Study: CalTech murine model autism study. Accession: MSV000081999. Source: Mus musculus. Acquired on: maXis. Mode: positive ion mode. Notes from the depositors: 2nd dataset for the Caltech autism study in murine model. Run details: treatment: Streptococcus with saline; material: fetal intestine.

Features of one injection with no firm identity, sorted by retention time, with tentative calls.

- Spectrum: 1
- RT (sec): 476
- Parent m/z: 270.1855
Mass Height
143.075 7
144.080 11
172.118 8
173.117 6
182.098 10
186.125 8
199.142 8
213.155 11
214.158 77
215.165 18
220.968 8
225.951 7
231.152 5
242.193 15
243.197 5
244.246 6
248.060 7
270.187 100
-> Best ion formula, uncertain: C18H24NO+.

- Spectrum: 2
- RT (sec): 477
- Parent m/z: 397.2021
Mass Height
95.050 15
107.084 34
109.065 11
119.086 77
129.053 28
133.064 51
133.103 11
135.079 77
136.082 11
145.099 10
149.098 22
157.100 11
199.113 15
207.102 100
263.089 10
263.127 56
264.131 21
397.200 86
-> Best ion formula, uncertain: C24H29O5+. This scan alone may not settle the call.

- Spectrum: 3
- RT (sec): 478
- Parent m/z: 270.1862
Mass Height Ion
144.081 2 C10H10N+
172.113 5 C12H14N+
173.115 2
186.126 2
212.144 4 C15H18N+
214.160 39 C15H20N+
215.163 7
270.187 100 C18H24NO+ precursor
-> C18H24NO+; most likely C18H23NO as [M+H]+. No structure assigned. Estimated probability 0.88.

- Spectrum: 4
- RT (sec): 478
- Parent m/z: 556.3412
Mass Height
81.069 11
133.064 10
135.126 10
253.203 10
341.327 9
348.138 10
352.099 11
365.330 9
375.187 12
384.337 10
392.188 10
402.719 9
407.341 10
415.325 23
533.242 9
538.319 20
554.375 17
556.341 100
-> Best ion formula, uncertain: C29H51NO7P+. This scan alone may not settle the call.

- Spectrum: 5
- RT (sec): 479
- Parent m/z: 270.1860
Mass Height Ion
172.112 2 C12H14N+
212.145 2
214.159 46 C15H20N+
215.165 8
270.186 100 C18H24NO+ precursor
-> C18H24NO+; most likely C18H23NO as [M+H]+. No structure assigned. This scan alone may not settle the call. Estimated probability 0.90.

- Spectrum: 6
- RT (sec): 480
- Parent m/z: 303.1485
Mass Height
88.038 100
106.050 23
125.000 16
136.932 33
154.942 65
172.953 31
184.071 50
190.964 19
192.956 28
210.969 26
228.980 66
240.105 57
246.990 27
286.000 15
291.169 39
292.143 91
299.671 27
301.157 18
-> Low-mass fragments fit 106.050 C3H8NO3+. No formula scored well. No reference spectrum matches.

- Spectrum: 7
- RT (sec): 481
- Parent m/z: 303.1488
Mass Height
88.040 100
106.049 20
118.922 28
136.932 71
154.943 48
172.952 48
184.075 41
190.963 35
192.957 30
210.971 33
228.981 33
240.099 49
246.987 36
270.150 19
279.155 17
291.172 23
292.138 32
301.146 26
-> Low-mass fragments fit 106.049 C3H8NO3+, 88.040 C3H6NO2+. No formula scored well. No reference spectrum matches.

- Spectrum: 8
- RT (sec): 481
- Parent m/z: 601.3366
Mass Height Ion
104.107 5
155.010 11 C3H8O5P+
184.074 12 C9H12O4+•
335.078 5
341.305 100 C21H41O3+
342.307 21
565.313 6 C27H50O10P+
583.325 24 C27H52O11P+
584.328 5
598.389 18
599.385 9
-> A weak lead: LPI 18:0, C27H53O12P, [M+H]+. Estimated probability 0.60.

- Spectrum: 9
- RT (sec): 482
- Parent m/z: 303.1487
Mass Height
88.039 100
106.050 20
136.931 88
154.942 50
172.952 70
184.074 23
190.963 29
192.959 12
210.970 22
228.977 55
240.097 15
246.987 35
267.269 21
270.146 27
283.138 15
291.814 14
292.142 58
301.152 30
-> Low-mass fragments fit 106.050 C3H8NO3+, 88.039 C3H6NO2+. No formula scored well. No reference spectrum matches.

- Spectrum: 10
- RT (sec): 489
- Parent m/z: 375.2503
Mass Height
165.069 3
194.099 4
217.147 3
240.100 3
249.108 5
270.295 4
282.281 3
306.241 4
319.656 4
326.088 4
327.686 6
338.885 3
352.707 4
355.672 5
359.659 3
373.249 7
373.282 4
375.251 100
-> Best ion formula, uncertain: C21H36NaO4+. This scan alone may not settle the call.

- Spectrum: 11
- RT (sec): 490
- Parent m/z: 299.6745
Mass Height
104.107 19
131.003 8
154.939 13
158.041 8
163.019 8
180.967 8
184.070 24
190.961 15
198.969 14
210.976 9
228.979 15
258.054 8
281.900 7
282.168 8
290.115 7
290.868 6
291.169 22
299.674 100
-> No formula scored well. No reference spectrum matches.

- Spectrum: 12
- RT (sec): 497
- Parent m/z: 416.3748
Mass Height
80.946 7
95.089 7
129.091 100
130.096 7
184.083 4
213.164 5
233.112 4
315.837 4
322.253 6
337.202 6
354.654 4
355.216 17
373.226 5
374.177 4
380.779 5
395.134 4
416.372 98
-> Low-mass fragments fit 129.091 C7H13O2+. Tentative formulas, best first: C24H50NO4+, score 0.10. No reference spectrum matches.

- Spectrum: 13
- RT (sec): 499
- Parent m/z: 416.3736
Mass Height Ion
85.101 5 C6H13+
99.978 5
129.092 88 C7H13O2+
130.093 6
146.032 4
155.010 4
184.075 10
191.119 8
219.128 4
228.224 5
281.960 5
337.214 11
343.324 7
355.211 11
373.228 4
374.914 5
399.328 4
416.374 100 C24H50NO4+ precursor
-> Best ion formula, uncertain: C24H50NO4+. Class: Fatty Acyls. Estimated probability 0.66.
Ranked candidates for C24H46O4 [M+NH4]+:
- Dilauroyl peroxide, CCCCCCCCCCCC(=O)OOC(=O)CCCCCCCCCCC (0.46)
- none of these (0.54)

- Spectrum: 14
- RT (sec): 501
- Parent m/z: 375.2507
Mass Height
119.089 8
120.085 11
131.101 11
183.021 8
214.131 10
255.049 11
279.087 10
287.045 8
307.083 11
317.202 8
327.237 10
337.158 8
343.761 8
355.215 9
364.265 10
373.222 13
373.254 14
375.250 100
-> Best ion formula, uncertain: C21H36NaO4+. This scan alone may not settle the call.

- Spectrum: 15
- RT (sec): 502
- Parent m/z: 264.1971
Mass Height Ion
92.119 6
109.102 4 C8H13+
120.044 13 C7H6NO+
137.045 43
152.027 3
152.070 62 C8H10NO2+
158.911 5
161.130 5
163.152 4
165.138 3
197.010 5
228.966 5
238.922 3
247.246 4
257.889 3
259.894 5
264.196 100 C16H26NO2+ precursor
-> Best ion formula, uncertain: C16H26NO2+. May be an in-source fragment. Estimated probability 0.62.

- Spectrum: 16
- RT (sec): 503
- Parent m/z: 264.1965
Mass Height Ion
104.105 2
120.043 3
137.012 3
137.049 21
138.071 3
152.072 42 C8H10NO2+
153.068 3
159.862 3
160.067 3
169.979 4
182.981 3
226.010 2
241.989 3
242.132 2
245.228 4
253.910 4
264.196 100 C16H26NO2+ precursor
-> Best ion formula, uncertain: C16H26NO2+. May be an in-source fragment. Estimated probability 0.69.

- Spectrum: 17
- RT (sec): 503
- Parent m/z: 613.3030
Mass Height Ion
204.088 5
224.093 5 C11H14NO4+
225.109 7 C7H17N2O6+
254.148 7
255.140 5
299.143 18 C22H19O+
307.118 5 C16H19O6+
327.172 100 C19H23N2O3+
328.174 33
332.656 4
373.263 5 C26H33N2+
449.105 4
475.471 4
477.280 5
502.926 5
587.195 5
610.389 9
611.409 7
-> Best ion formula, uncertain: C35H41N4O6+. Estimated probability 0.50.

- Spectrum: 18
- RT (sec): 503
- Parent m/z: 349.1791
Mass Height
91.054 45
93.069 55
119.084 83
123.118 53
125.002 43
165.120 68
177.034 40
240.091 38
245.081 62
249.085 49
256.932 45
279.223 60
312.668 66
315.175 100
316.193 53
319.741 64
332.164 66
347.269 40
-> Low-mass fragments fit 123.118 C9H15+, 91.054 C7H7+. Often a marker: 91.054 (benzyl or tropylium); isomers are possible. No formula scored well. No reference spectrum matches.

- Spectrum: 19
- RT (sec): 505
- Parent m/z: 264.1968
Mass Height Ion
120.044 5 C7H6NO+
137.049 10
138.915 2
149.021 2
152.072 44 C8H10NO2+
153.075 4
242.995 2
264.195 100 C16H26NO2+ precursor
-> Best ion formula, uncertain: C16H26NO2+. May be an in-source fragment. Estimated probability 0.73.

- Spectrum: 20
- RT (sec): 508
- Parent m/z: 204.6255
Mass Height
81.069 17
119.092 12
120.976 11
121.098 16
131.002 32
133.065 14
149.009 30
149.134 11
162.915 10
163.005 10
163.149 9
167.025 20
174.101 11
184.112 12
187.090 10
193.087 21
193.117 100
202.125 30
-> No formula scored well. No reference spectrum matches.

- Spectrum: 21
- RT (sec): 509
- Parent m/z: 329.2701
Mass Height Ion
83.086 11 C6H11+
95.088 13
97.102 13 C7H13+
119.087 52
120.091 14
121.101 10 C9H13+
135.118 35 C10H15+
136.123 11
137.134 12
149.132 12 C11H17+
219.208 21
220.211 11
237.222 100 C16H29O+
238.226 23
255.234 17
311.259 72 C19H35O3+
312.257 19
329.270 33 C19H37O4+ precursor
-> A weak lead: MG 16:1, C19H36O4, [M+H]+. This scan alone may not settle the call. Estimated probability 0.55.

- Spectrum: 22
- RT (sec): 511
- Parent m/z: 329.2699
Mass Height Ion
97.065 9 C6H9O+
103.038 7
109.101 7 C8H13+
119.086 12 C9H11+
121.102 11 C9H13+
135.117 24 C10H15+
137.135 7
149.133 10 C11H17+
219.215 24
220.211 9
237.222 100 C16H29O+
238.223 20
255.211 7
255.234 13
311.257 59
312.262 19
327.377 8
329.271 52 C19H37O4+ precursor
-> A weak lead: MG 16:1, C19H36O4, [M+H]+. This scan alone may not settle the call. Estimated probability 0.55.

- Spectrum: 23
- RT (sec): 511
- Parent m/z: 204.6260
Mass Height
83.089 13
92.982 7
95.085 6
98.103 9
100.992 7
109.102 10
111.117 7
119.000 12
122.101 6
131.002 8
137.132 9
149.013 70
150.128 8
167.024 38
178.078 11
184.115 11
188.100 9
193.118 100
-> No formula scored well. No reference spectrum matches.

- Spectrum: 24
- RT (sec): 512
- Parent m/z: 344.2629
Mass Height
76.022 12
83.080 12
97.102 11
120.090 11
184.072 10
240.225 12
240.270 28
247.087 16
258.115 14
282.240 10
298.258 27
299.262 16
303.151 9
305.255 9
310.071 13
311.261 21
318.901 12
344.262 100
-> Neutral losses: CH2O2 to 298.258. Low-mass fragments fit 97.102 C7H13+. No formula scored well. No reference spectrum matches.

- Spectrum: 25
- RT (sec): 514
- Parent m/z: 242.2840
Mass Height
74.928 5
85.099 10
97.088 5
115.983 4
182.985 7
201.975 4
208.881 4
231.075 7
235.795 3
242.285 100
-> Best ion formula, uncertain: C16H36N+.
